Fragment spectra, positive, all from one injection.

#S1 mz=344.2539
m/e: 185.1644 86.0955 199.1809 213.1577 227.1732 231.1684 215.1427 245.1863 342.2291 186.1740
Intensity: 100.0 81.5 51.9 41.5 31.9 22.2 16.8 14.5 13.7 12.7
annotation: [C10H21N2O+ (C7H13NO3 lost)] [C5H12N+] [C11H23N2O+ (C6H11NO3 lost)] - - - [C15H19O+ (C2H15N3O3 lost)] [C12H25N2O3+ (C5H9NO lost)] - -
Result: Ion formula probably C17H34N3O4+. This scan alone may not settle the call. RT 151 s.

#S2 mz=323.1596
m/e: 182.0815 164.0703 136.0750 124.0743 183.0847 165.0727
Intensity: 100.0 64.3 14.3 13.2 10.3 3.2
annotation: [C9H12NO3+ (C7H11NO2 lost)] [C9H10NO2+ (C7H13NO3 lost)] [C8H10NO+ (C8H13NO4 lost)] - - -
Result: Ion formula probably C16H23N2O5+. RT 152 s.

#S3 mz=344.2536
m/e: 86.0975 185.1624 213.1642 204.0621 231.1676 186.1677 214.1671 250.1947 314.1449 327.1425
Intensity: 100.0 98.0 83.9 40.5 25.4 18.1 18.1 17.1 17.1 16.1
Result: Ion formula probably C17H34N3O4+. This scan alone may not settle the call. Some main peaks are unassigned, so the spectrum may be mixed. RT 153 s.

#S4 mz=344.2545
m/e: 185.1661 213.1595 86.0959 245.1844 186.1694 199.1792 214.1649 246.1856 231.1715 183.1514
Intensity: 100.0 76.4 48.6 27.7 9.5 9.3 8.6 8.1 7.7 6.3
annotation: - [C11H21N2O2+ (C6H13NO2 lost)] [C5H12N+] [C12H25N2O3+ (C5H9NO lost)] - [C11H23N2O+ (C6H11NO3 lost)] - - [C11H23N2O3+ (C6H11NO lost)] -
Result: Likely formula C17H33N3O4 ([M+H]+, ion C17H34N3O4+). Likely class: Polypeptides. This scan alone may not settle the call. RT 154 s.

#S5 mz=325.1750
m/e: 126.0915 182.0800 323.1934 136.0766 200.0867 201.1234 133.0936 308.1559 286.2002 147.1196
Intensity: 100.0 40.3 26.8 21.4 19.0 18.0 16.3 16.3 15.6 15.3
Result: Ion formula probably C16H25N2O5+. This scan alone may not settle the call. RT 155 s.

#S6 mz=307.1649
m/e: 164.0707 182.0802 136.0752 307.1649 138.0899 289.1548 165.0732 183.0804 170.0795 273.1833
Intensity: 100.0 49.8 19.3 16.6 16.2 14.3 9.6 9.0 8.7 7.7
annotation: [C9H10NO2+ (C7H13NO2 lost)] [C9H12NO3+ (C7H11NO lost)] [C8H10NO+ (C8H13NO3 lost)] [C16H23N2O4+ (precursor)] - [C16H21N2O3+ (H2O lost)] - [C13H11O+ (C3H12N2O3 lost)] - -
Result: Likely formula C16H22N2O4 ([M+H]+, ion C16H23N2O4+). This scan alone may not settle the call. RT 156 s.

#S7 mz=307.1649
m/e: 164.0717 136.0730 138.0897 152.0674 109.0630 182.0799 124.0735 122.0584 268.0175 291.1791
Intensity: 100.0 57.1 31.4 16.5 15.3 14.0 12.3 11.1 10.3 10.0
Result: Ion formula probably C16H23N2O4+. This scan alone may not settle the call. RT 157 s.

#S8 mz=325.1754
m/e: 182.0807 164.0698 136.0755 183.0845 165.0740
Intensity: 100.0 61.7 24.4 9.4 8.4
annotation: [C9H12NO3+ (C7H13NO2 lost)] [C9H10NO2+ (C7H15NO3 lost)] [C8H10NO+ (C8H15NO4 lost)] - -
Result: Likely formula C16H24N2O5 ([M+H]+, ion C16H25N2O5+). This scan alone may not settle the call. RT 158 s.

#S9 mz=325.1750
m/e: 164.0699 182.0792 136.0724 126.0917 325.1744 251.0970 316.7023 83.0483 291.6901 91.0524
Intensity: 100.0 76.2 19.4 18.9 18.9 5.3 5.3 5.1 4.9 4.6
annotation: [C9H10NO2+ (C7H15NO3 lost)] - - [C7H12NO+ (C9H13NO4 lost)] [C16H25N2O5+ (precursor)] - - [C5H7O+] - -
Result: Likely formula C16H24N2O5 ([M+H]+, ion C16H25N2O5+). This scan alone may not settle the call. RT 159 s.

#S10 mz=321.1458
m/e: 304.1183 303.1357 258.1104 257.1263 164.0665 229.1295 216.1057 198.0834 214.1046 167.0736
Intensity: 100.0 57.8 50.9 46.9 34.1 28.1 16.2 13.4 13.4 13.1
annotation: [C16H18NO5+ (NH3 lost)] [C16H19N2O4+ (H2O lost)] [C15H16NO3+ (CH5NO2 lost)] [C12H19NO5+•] - - - - - [C12H9N+•]
Result: Ion formula probably C16H21N2O5+. This scan alone may not settle the call. RT 162 s.

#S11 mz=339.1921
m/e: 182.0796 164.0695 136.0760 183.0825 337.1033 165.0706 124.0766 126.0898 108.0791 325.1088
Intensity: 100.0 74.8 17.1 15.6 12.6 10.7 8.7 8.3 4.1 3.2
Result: Ion formula probably C17H27N2O5+. This scan alone may not settle the call. RT 164 s.

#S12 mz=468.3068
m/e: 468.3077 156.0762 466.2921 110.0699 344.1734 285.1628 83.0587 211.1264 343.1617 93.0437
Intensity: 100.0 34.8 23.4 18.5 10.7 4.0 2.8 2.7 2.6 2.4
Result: Ion formula probably C24H42N3O6+. RT 165 s.

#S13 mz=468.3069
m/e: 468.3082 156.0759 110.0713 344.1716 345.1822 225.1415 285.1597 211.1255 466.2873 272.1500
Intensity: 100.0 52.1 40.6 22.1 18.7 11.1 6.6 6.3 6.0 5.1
annotation: [C24H42N3O6+ (precursor)] [C6H10N3O2+] [C5H8N3+] - - - - - - [C13H22NO5+ (C11H20N2O lost)]
Result: Likely formula C24H41N3O6 ([M+H]+, ion C24H42N3O6+). This scan alone may not settle the call. RT 166 s.
Candidates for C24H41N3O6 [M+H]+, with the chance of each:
- CCCCCCCCC1OOC(CCCCCCCC(=O)NC(Cc2cnc[nH]2)C(=O)O)O1 (in silico), p=11%
- not listed, p=89%

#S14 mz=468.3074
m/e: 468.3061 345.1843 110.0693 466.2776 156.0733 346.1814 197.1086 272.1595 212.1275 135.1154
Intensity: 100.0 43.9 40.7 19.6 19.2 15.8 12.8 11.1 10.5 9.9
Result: Ion formula probably C24H42N3O6+. This scan alone may not settle the call. RT 168 s.

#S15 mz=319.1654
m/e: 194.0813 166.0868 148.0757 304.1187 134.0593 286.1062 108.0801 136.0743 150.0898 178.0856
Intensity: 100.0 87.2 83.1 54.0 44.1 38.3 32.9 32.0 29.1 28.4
annotation: [C10H12NO3+ (C7H11NO lost)] [C9H12NO2+ (C8H11NO2 lost)] [C9H10NO+ (C8H13NO3 lost)] - [C8H8NO+ (C9H15NO3 lost)] - [C7H10N+] - - [C10H12NO2+ (C7H11NO2 lost)]
Result: Likely formula C17H22N2O4 ([M+H]+, ion C17H23N2O4+). RT 168 s.
Candidates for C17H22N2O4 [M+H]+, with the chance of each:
- CCc1c(Cc2[nH]c(C(=O)O)c(C)c2CC)[nH]c(C(=O)O)c1C, p=14%
- not listed, p=86%

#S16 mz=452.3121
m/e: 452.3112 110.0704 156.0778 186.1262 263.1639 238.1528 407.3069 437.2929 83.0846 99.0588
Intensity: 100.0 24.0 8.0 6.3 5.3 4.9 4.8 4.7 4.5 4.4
annotation: [C24H42N3O5+ (precursor)] [C5H8N3+] - [C13H16N+] [C16H23O3+ (C8H19N3O2 lost)] - - - [C6H11+] -
Result: Ion formula probably C24H42N3O5+. This scan alone may not settle the call. RT 175 s.

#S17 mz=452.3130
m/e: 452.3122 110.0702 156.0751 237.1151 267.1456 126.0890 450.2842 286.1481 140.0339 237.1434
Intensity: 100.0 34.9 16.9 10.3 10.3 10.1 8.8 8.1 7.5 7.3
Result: Ion formula probably C24H42N3O5+. This scan alone may not settle the call. RT 176 s.

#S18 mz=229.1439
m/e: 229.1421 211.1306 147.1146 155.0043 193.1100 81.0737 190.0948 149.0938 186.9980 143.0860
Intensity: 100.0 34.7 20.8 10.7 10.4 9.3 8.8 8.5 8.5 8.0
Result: Likely formula C12H20O4 ([M+H]+, ion C12H21O4+). RT 181 s.

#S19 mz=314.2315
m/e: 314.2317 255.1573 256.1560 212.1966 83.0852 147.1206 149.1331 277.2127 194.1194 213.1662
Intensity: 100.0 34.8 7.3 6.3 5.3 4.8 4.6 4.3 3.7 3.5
annotation: [C17H32NO4+ (precursor)] [C14H23O4+ (C3H9N lost)] - - [C6H11+] - [C11H17+ (C6H15NO4 lost)] - - -
Result: Ion formula probably C17H32NO4+. This scan alone may not settle the call. RT 183 s.

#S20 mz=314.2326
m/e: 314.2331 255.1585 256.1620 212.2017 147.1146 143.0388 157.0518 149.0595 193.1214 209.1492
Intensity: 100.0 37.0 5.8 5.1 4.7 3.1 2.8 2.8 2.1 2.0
annotation: [C17H32NO4+ (precursor)] [C14H23O4+ (C3H9N lost)] - [C13H26NO+ (C4H6O3 lost)] - - - [C9H9O2+ (C8H23NO2 lost)] - -
Result: Ion formula probably C17H32NO4+. RT 183 s.

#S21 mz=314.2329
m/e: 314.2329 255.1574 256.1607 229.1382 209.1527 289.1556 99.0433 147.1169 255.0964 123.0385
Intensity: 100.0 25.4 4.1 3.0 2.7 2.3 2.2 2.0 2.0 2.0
annotation: [C17H32NO4+ (precursor)] [C14H23O4+ (C3H9N lost)] - - [C13H21O2+ (C4H11NO2 lost)] - [C5H7O2+] [C11H15+ (C6H17NO4 lost)] - -
Result: Ion formula probably C17H32NO4+. RT 184 s.

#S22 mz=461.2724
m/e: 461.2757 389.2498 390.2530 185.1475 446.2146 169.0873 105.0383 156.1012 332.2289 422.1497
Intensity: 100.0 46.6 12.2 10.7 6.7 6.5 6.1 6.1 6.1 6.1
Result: Losses from the precursor: C5H7NO3 to 332.2289. RT 189 s.

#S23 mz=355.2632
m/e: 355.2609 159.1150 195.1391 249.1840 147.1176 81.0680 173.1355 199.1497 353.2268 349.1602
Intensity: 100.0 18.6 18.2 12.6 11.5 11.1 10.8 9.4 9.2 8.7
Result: Ion formula C24H35O2+; adduct and structure open. RT 194 s.

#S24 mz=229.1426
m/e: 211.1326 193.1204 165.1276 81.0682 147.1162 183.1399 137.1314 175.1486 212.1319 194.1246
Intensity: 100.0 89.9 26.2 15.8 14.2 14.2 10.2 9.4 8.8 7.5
annotation: [C12H19O3+ (H2O lost)] - [C11H17O+ (CH2O2 + H2O lost)] - [C11H15+ (CH6O4 lost)] - [C10H17+ (C2H4O4 lost)] - - -
Result: Ion formula C12H21O4+; adduct and structure open. This scan alone may not settle the call. RT 201 s.

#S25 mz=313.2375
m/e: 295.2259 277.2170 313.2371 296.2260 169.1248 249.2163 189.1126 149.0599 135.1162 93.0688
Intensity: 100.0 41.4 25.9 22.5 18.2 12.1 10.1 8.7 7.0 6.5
annotation: [C18H31O3+ (H2O lost)] [C18H29O2+ (2 H2O lost)] [C18H33O4+ (precursor)] - - - [C9H17O4+ (C9H16 lost)] [C9H9O2+ (C9H24O2 lost)] [C10H15+ (C8H18O4 lost)] [C7H9+]
Result: Likely formula C18H32O4 ([M+H]+, ion C18H33O4+). RT 204 s.

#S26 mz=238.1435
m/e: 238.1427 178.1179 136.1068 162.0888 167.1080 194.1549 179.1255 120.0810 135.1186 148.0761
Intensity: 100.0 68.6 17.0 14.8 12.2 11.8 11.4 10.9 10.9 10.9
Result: Ion formula probably C13H20NO3+. RT 204 s.

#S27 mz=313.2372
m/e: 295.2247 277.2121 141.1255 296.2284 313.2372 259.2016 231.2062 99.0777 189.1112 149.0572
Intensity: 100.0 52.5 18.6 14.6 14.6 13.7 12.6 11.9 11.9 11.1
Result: Likely formula C18H32O4 ([M+H]+, ion C18H33O4+). RT 204 s.

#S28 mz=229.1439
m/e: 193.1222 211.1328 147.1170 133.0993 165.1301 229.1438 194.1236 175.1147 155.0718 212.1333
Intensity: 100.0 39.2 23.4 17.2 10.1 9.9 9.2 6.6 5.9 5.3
annotation: [C12H17O2+ (2 H2O lost)] [C12H19O3+ (H2O lost)] [C11H15+ (CH6O4 lost)] - - [C12H21O4+ (precursor)] - - - -
Result: Ion formula C12H21O4+; adduct and structure open. This scan alone may not settle the call. RT 207 s.

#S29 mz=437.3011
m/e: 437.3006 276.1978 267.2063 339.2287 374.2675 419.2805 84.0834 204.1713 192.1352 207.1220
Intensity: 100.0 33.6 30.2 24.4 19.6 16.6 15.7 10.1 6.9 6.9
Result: Unknown. RT 208 s.

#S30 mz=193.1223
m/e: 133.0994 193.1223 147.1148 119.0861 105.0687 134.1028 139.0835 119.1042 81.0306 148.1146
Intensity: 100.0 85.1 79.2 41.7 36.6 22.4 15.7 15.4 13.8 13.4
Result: Ion formula C12H17O2+; adduct and structure open. Some main peaks are unassigned, so the spectrum may be mixed. RT 209 s.

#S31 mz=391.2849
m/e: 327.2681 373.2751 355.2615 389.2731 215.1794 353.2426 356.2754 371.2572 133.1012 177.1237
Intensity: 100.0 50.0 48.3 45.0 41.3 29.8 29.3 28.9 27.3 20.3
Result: Ion formula C24H39O4+; adduct and structure open. RT 219 s.

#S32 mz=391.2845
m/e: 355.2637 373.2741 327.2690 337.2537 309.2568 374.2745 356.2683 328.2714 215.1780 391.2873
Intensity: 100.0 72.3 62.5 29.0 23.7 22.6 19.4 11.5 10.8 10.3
annotation: [C24H35O2+ (2 H2O lost)] [C24H37O3+ (H2O lost)] [C23H35O+ (CH2O2 + H2O lost)] [C24H33O+ (3 H2O lost)] [C23H33+ (CH6O4 lost)] - - - [C16H23+ (C8H16O4 lost)] [C24H39O4+ (precursor)]
Result: Tentatively 12-Ketolithocholic acid, CC(CCC(=O)O)C1CCC2C3CCC4CC(O)CCC4(C)C3CC(=O)C12C (C24H38O4, [M+H]+). RT 222 s.
Candidates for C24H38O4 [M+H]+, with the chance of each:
- 12-Ketolithocholic acid, CC(CCC(=O)O)C1CCC2C3CCC4CC(O)CCC4(C)C3CC(=O)C12C, p=58%
- CC(CCC(=O)O)C1CCC2C3CCC4CCCCC4(C)C3C(=O)C(O)C12C, p=7%
- 3beta-Hydroxy-11-oxo-5beta-cholan-24-oic Acid, CC(CCC(=O)O)C1CCC2C3CCC4CC(O)CCC4(C)C3C(=O)CC12C, p=4%
- 3a,7k-chenodeoxy-cholic-acid, CC(CCC(=O)O)C1CCC2C3C(=O)CC4CC(O)CCC4(C)C3CCC12C, p=4%
- 7beta-Hydroxy-12-oxo-5beta-cholan-24-oic Acid, CC(CCC(=O)O)C1CCC2C3C(O)CC4CCCCC4(C)C3CC(=O)C12C, p=4%
- not listed, p=23%

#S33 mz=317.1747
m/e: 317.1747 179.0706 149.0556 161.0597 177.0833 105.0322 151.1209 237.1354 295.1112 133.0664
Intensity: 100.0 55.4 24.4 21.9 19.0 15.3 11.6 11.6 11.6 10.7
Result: Likely formula C19H24O4 ([M+H]+, ion C19H25O4+). RT 225 s.

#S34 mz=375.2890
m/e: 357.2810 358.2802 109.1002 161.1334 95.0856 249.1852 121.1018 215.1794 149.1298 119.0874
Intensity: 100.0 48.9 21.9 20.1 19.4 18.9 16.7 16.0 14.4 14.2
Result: Ion formula C24H39O3+; adduct and structure open. RT 228 s.
